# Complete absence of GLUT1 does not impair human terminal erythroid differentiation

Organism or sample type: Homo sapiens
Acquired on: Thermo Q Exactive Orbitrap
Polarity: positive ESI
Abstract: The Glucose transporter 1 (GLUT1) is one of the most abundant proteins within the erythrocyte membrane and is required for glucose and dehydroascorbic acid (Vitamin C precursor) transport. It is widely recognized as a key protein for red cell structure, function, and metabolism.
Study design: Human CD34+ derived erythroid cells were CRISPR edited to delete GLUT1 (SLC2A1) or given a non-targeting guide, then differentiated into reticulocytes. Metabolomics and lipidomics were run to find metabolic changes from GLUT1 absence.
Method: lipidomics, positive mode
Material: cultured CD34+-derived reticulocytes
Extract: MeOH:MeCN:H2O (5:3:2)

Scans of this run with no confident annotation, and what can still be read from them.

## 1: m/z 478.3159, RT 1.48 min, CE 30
209.1169 999 C12H17O3+
135.0805 406 C9H11O+
251.1640 218 C15H23O3+
92.1021 82
93.8675 58
440.2603 56
-> Tentatively CC(C)OCC(O)COc1ccc(C(C)(C)c2ccc(OCC(O)COC(C)C)cc2)cc1 (C27H40O6, [M+NH4]+). Class: Benzene and substituted derivatives. Confidence 0.60.
Chance of each structure for C27H40O6 [M+NH4]+: CC(C)OCC(O)COc1ccc(C(C)(C)c2ccc(OCC(O)COC(C)C)cc2)cc1 60%; something else 40%

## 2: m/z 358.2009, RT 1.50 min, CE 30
191.1065 999 C12H15O2+ (piece *C(C)(C)c1ccc(OCC2CO2)cc1)
135.0809 169 C9H11O+
92.1044 151
358.2041 123 precursor
161.0961 123 C11H13O+
83.9811 66
209.9789 58
-> [M+NH4]+ of C21H24O4, probably Bisphenol A diglycidyl ether, CC(C)(c1ccc(OCC2CO2)cc1)c1ccc(OCC2CO2)cc1. Class: Benzene and substituted derivatives. Confidence 0.88.
Chance of each structure for C21H24O4 [M+NH4]+: Bisphenol A diglycidyl ether, CC(C)(c1ccc(OCC2CO2)cc1)c1ccc(OCC2CO2)cc1 88%; something else 12%

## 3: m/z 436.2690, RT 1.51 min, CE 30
209.1170 999 C12H17O3+
135.0803 279 C9H11O+
92.1024 202
396.9855 78
202.1541 72
244.0319 69
227.1830 59
117.0546 58 C5H9O3+
161.8234 57
-> [M+NH4]+ of C24H34O6, probably CC(C)OCC(O)COc1ccc(C(C)(C)c2ccc(OCC(O)CO)cc2)cc1. Class: Benzene and substituted derivatives. Confidence 0.76.
Chance of each structure for C24H34O6 [M+NH4]+: CC(C)OCC(O)COc1ccc(C(C)(C)c2ccc(OCC(O)CO)cc2)cc1 76%; something else 24%

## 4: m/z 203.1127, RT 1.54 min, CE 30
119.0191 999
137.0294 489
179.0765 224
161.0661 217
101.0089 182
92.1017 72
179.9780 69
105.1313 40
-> Reads as magnesium adduct ion (MgC8H19O4+). Confidence 0.80.

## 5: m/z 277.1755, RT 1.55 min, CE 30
277.1758 999 precursor
174.1126 755 C8H16NO3+
130.0862 429 C6H12NO2+
100.0760 256 C5H10NO+
112.0758 105 C6H10NO+
92.1051 76
92.1004 76
114.0909 73 C6H12NO+
77.9110 51
-> Tentative composition C12H25N2O5+. Confidence 0.81.

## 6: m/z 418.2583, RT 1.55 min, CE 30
191.1065 999 C12H15O2+
135.0806 579 C9H11O+
209.1172 421 C12H17O3+
92.1020 183
312.8011 99
-> C24H36NO5+; most likely C24H32O5 as [M+NH4]+. No structure assigned. Class: Benzene and substituted derivatives. Confidence 0.85.

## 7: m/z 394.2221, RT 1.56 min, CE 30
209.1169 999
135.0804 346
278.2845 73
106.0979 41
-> [M+NH4]+ of C21H28O6: Bisphenol A bis(2,3-dihydroxypropyl) ether, CC(C)(c1ccc(OCC(O)CO)cc1)c1ccc(OCC(O)CO)cc1.

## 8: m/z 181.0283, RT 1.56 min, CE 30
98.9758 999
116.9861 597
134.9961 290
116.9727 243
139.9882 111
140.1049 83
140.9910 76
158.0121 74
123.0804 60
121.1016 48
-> Likely inorganic or metal-containing ion. Confidence 0.80.

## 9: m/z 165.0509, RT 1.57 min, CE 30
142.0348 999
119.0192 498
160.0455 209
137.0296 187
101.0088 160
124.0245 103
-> Reads as magnesium adduct ion (MgC6H9N2O2+). Confidence 0.94.

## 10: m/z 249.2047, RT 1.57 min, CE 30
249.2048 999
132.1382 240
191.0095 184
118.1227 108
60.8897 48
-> The ion is C12H26N4Na+. Another ion of the same compound would help confirm this.

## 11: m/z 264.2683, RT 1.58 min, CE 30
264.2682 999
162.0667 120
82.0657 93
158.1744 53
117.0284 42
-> Tentative composition C18H34N+. Possibly formed in the source.

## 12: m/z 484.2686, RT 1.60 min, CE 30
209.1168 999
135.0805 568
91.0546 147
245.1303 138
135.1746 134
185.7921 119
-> Tentative composition C28H38NO6+. Another ion of the same compound would help confirm this.

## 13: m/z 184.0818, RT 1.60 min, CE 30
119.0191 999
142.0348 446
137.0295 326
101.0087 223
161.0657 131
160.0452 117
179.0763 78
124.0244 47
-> Reads as magnesium adduct ion (MgC7H14NO3+). Confidence 0.67.

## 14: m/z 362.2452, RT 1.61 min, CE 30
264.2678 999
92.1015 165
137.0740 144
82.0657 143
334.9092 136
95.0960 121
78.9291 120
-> The ion is C18H37NO4P+.

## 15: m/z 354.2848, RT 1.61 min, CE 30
103.0758 999 C5H11O2+
59.0500 203 C3H7O+
92.1049 179
87.0446 118 C4H7O2+
197.1953 111
-> Tentative composition C17H40NO6+. Confidence 0.54.
